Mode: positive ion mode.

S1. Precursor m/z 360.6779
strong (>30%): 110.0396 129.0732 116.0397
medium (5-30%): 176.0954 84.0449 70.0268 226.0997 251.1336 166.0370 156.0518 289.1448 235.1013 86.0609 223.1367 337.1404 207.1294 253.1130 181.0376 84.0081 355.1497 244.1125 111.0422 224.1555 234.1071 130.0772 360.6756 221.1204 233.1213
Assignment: Small ions: 84.0449 C4H6NO+, 84.0081 C3H2NO2+. No formula scored well. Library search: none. Observed at 131 s.

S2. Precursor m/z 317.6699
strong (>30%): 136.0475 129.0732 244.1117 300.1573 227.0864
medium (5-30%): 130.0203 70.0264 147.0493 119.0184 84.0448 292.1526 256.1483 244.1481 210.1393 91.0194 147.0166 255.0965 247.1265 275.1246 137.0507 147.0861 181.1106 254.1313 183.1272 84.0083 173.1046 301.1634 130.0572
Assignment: Small ions: 84.0448 C4H6NO+, 84.0083 C3H2NO2+. No formula scored well. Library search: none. Observed at 133 s.

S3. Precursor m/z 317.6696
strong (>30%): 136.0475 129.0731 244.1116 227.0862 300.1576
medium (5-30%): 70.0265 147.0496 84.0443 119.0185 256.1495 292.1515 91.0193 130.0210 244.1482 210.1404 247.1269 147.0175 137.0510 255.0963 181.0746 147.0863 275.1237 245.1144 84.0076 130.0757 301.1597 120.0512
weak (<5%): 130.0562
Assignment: Small ions: 84.0443 C4H6NO+, 84.0076 C3H2NO2+. No formula scored well. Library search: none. Observed at 134 s.

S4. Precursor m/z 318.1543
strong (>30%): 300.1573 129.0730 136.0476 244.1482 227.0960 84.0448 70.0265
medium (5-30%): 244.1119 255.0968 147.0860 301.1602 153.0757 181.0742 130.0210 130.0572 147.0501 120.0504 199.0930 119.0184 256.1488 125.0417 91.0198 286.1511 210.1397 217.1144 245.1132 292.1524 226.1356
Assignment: Small ions: 153.0757 C5H13O5+, 84.0448 C4H6NO+. No formula scored well. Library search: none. Observed at 137 s.

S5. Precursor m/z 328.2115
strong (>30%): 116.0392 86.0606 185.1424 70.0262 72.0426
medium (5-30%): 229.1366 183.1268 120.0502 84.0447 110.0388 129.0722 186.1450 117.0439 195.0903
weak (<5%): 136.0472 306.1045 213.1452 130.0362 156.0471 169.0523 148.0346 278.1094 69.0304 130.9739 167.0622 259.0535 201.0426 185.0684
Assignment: Small ions: 86.0606 C4H8NO+, 84.0447 C4H6NO+. No formula scored well. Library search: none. Observed at 138 s.

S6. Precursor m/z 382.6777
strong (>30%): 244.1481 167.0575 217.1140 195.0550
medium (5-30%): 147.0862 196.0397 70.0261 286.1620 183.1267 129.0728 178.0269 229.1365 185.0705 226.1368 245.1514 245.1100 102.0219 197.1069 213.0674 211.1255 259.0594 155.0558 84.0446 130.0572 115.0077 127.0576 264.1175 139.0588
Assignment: Small ions: 84.0446 C4H6NO+. No formula scored well. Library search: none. Observed at 140 s.

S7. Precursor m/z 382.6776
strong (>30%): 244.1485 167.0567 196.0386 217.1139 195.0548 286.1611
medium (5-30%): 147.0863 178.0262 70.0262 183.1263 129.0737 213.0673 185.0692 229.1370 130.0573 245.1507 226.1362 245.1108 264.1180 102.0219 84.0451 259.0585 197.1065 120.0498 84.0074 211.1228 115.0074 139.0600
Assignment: Small ions: 167.0567 C6H7N4O2+. No formula scored well. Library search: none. Observed at 141 s.

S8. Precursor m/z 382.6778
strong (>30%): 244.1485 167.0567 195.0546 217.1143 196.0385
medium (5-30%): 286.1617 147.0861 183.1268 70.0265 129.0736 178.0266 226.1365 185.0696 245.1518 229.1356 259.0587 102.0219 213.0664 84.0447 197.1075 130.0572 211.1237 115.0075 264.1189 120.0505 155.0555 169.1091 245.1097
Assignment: Small ions: 167.0567 C6H7N4O2+, 84.0447 C4H6NO+. No formula scored well. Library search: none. Observed at 142 s.

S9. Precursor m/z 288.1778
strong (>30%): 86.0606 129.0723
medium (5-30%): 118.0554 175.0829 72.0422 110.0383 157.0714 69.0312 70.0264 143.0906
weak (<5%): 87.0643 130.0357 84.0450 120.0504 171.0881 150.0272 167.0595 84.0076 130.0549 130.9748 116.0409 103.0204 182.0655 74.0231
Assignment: Probably not a sample metabolite as such: magnesium adduct ion, MgC11H26N3O4+. Observed at 142 s.

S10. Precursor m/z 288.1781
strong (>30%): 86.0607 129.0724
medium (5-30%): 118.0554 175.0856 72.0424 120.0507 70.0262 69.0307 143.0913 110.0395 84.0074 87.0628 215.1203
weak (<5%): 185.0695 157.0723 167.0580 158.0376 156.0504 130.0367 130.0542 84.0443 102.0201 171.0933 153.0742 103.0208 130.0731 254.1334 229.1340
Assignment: Probably not a sample metabolite as such: magnesium adduct ion, MgC11H26N3O4+. Observed at 144 s.

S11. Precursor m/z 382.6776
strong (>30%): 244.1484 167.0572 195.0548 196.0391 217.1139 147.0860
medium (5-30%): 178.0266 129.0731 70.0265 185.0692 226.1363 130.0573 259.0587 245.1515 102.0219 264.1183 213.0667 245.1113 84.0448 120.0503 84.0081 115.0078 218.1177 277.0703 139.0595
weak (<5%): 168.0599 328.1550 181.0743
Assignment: Small ions: 84.0448 C4H6NO+, 84.0081 C3H2NO2+. No formula scored well. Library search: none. Observed at 145 s.

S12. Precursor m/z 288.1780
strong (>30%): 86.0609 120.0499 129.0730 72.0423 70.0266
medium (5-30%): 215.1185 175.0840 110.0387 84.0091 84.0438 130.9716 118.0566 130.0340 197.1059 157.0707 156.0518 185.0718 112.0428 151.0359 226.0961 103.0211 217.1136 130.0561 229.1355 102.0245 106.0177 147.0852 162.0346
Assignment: Probably not a sample metabolite as such: magnesium adduct ion, MgC11H26N3O4+. Observed at 146 s.

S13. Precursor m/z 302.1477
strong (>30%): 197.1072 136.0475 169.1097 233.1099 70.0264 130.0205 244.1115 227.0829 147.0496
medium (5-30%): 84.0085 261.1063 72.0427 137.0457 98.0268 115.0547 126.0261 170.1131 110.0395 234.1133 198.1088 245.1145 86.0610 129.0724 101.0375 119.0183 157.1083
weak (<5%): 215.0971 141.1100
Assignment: Small ions: 157.1083 C6H13N4O+, 137.0457 C5H5N4O+, 115.0547 C9H7+, 84.0085 C3H2NO2+. No formula scored well. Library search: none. Observed at 147 s.

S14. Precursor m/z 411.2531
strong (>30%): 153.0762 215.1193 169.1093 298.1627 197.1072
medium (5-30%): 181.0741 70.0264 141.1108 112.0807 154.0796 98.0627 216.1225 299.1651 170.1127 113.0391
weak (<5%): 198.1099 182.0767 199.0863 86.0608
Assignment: Small ions: 153.0762 C5H13O5+, 113.0391 C9H5+. No formula scored well. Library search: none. Observed at 164 s.

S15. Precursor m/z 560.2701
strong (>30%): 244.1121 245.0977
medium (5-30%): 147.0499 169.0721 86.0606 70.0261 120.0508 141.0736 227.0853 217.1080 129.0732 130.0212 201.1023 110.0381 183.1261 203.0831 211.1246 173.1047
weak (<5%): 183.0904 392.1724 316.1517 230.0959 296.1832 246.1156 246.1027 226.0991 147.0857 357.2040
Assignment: Small ions: 169.0721 C6H9N4O2+, 86.0606 C4H8NO+. No formula scored well. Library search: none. Observed at 165 s.

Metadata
Organism: Micrococcus sp.
MS platform: impact HD
Sample: setting: human skin isolate; extract: SPE HLB, 100% MeOH elution; medium: TSB; material: culture extract of skin isolate
Project: Human Skin Microbiome Isolates
